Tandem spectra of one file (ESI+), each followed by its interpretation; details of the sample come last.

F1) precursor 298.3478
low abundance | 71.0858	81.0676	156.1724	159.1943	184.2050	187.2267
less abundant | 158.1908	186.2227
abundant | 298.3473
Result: The ion is C20H44N+. A better scan would help confirm this. Observed at 6.7 min.

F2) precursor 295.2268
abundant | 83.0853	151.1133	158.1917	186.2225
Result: Tentative composition C18H31O3+. A better scan would help confirm this. Much of the strong signal is not assigned to this ion. Observed at 6.8 min.

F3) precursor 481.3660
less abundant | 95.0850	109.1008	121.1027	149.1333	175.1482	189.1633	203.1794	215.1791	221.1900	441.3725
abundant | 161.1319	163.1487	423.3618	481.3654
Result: Ion C30H50NaO3+, likely [M+Na]+ of C30H50O3; structure open. Observed at 7.3 min.
Peaks:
- 481.3654 C30H50NaO3+ precursor
- 441.3725 C30H49O2+ (loss of HNaO)
- 423.3618 C30H47O+ (loss of H3NaO2)
- 221.1900 C15H25O+
- 215.1791 C16H23+
- 203.1794 C15H23+
- 189.1633 C14H21+
- 175.1482 C13H19+
- 163.1487 C12H19+
- 161.1319 C12H17+
- 149.1333 C11H17+
- 109.1008 C8H13+
- 95.0850 C7H11+

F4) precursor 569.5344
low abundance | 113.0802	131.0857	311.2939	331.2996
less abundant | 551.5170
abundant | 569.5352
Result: Likely inorganic or metal-containing ion. A better scan would help confirm this. Observed at 8.4 min.

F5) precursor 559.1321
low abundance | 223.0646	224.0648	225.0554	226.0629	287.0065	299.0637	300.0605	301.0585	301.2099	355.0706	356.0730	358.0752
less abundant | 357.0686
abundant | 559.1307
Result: Likely siloxane background ion. A better scan would help confirm this. Observed at 8.4 min.

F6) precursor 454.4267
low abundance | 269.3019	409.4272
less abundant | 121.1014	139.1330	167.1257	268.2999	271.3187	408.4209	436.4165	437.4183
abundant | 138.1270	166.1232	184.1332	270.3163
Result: [M+H]+ of C28H55NO3; a weak lead is 10-(octadecylamino)-10-oxodecanoic acid, CCCCCCCCCCCCCCCCCCNC(=O)CCCCCCCCC(=O)O or something close to it. Likely class: Fatty Acyls. Observed at 9.1 min.
Peaks:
- 436.4165 C28H54NO2+ (loss of H2O)
- 408.4209 C27H54NO+ (loss of CH2O2)
- 270.3163 C18H40N+ (loss of C10H16O3)
- 268.2999 C18H38N+ (loss of C10H18O3)
- 184.1332 C10H18NO2+
- 166.1232 C10H16NO+
- 138.1270 C9H16N+
- 121.1014 C9H13+
Ranked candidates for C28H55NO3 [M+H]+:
- 10-(octadecylamino)-10-oxodecanoic acid, CCCCCCCCCCCCCCCCCCNC(=O)CCCCCCCCC(=O)O: 0.69
- not listed: 0.31

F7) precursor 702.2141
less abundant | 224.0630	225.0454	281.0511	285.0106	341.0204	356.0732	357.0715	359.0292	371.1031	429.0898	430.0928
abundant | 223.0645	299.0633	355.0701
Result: Unassigned. Observed at 9.4 min.

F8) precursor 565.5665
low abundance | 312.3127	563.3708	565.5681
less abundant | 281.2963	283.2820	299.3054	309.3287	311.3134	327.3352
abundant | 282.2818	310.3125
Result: Tentative composition C36H73N2O2+. This spectrum alone may not be enough to confirm it. Observed at 9.6 min.

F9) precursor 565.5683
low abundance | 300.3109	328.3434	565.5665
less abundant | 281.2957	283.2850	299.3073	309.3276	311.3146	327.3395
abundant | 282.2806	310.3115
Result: Tentative composition C36H73N2O2+. This spectrum alone may not be enough to confirm it. Observed at 9.6 min.

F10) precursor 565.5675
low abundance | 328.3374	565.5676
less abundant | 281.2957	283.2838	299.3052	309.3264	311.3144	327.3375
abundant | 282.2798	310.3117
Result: [M+H]+ of C36H72N2O2; probably N-[2-(hexadecanoylamino)ethyl]octadecanamide, CCCCCCCCCCCCCCCCCC(=O)NCCNC(=O)CCCCCCCCCCCCCCC or a near isomer. Observed at 9.6 min.
Peaks:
- 565.5676 C36H73N2O2+ precursor
- 327.3375 C20H43N2O+
- 310.3117 C20H40NO+
- 309.3264 C20H41N2+
- 299.3052 C18H39N2O+
- 282.2798 C18H36NO+
- 281.2957 C18H37N2+
Ranked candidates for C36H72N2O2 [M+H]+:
- N-[2-(hexadecanoylamino)ethyl]octadecanamide, CCCCCCCCCCCCCCCCCC(=O)NCCNC(=O)CCCCCCCCCCCCCCC: 0.73
- not listed: 0.27

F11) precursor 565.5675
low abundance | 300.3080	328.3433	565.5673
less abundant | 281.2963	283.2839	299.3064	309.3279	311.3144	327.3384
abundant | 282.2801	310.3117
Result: [M+H]+ of C36H72N2O2; probably N-[2-(hexadecanoylamino)ethyl]octadecanamide, CCCCCCCCCCCCCCCCCC(=O)NCCNC(=O)CCCCCCCCCCCCCCC or a near isomer. Observed at 9.7 min.
Peaks:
- 565.5673 C36H73N2O2+ precursor
- 327.3384 C20H43N2O+
- 310.3117 C20H40NO+
- 299.3064 C18H39N2O+
- 282.2801 C18H36NO+
- 281.2963 C18H37N2+
Ranked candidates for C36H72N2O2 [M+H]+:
- N-[2-(hexadecanoylamino)ethyl]octadecanamide, CCCCCCCCCCCCCCCCCC(=O)NCCNC(=O)CCCCCCCCCCCCCCC: 0.73
- not listed: 0.27

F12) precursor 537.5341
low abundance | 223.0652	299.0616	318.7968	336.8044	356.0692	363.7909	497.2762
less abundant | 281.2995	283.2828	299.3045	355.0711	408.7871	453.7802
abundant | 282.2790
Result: [M+H]+ of C34H68N2O2; a weak lead is N-[2-(hexadecanoylamino)ethyl]hexadecanamide, CCCCCCCCCCCCCCCC(=O)NCCNC(=O)CCCCCCCCCCCCCCC or something close to it. A better scan would help confirm this. Observed at 10.2 min.
Peaks:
- 299.3045 C18H39N2O+
- 282.2790 C18H36NO+
Ranked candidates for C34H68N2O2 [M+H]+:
- N-[2-(hexadecanoylamino)ethyl]hexadecanamide, CCCCCCCCCCCCCCCC(=O)NCCNC(=O)CCCCCCCCCCCCCCC: 0.68
- not listed: 0.32

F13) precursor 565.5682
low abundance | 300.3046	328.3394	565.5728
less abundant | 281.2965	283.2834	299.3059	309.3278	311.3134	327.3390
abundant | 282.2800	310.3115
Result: [M+H]+ of C36H72N2O2; probably N-[2-(hexadecanoylamino)ethyl]octadecanamide, CCCCCCCCCCCCCCCCCC(=O)NCCNC(=O)CCCCCCCCCCCCCCC or a near isomer. Observed at 10.2 min.
Peaks:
- 565.5728 C36H73N2O2+ precursor
- 310.3115 C20H40NO+
- 299.3059 C18H39N2O+
- 282.2800 C18H36NO+
Ranked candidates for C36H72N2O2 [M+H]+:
- N-[2-(hexadecanoylamino)ethyl]octadecanamide, CCCCCCCCCCCCCCCCCC(=O)NCCNC(=O)CCCCCCCCCCCCCCC: 0.73
- not listed: 0.27

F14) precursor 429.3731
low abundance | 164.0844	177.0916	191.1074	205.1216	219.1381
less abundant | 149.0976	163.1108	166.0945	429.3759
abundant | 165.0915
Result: The ion is C29H49O2+. Likely class: Prenol lipids. A better scan would help confirm this. Observed at 10.5 min.
Peaks:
- 429.3759 C29H49O2+ precursor
- 219.1381 C14H19O2+
- 205.1216 C13H17O2+
- 191.1074 C12H15O2+
- 177.0916 C11H13O2+
- 165.0915 C10H13O2+
- 163.1108 C11H15O+
Ranked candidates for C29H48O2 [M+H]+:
- C=C(C)CCCC(C)CCCC(C)CCCC1(C)CCc2c(C)c(O)c(C)c(C)c2O1: 0.30
- C=C(C)C(CCC(C)CCCC(C)C)CCC1(C)CCc2c(C)c(O)c(C)c(C)c2O1: 0.03
- not listed: 0.67

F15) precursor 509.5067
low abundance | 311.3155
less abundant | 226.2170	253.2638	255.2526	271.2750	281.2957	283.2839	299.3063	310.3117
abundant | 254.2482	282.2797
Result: [M+H]+ of C32H64N2O2; a weak lead is N-[2-(tetradecanoylamino)ethyl]hexadecanamide, CCCCCCCCCCCCCCCC(=O)NCCNC(=O)CCCCCCCCCCCCC or something close to it. Observed at 10.6 min.
Peaks:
- 310.3117 C20H40NO+ (loss of C12H25NO)
- 299.3063 C18H39N2O+
- 282.2797 C18H36NO+
- 281.2957 C18H37N2+
- 271.2750 C16H35N2O+
- 254.2482 C16H32NO+
- 253.2638 C16H33N2+
- 226.2170 C14H28NO+
Ranked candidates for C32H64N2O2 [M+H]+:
- N-[2-(tetradecanoylamino)ethyl]hexadecanamide, CCCCCCCCCCCCCCCC(=O)NCCNC(=O)CCCCCCCCCCCCC: 0.50
- not listed: 0.50

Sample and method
Organism: Acinonyx jubatus
Instrument: maXis
Material: feces
Extract: 50% methanol
Method: C18 UHPLC, maXis Q-TOF, positive mode
Treatment: beef-only diet
Study: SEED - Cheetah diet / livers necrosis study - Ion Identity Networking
Keywords: cheetah, liver, diet, food, fecal
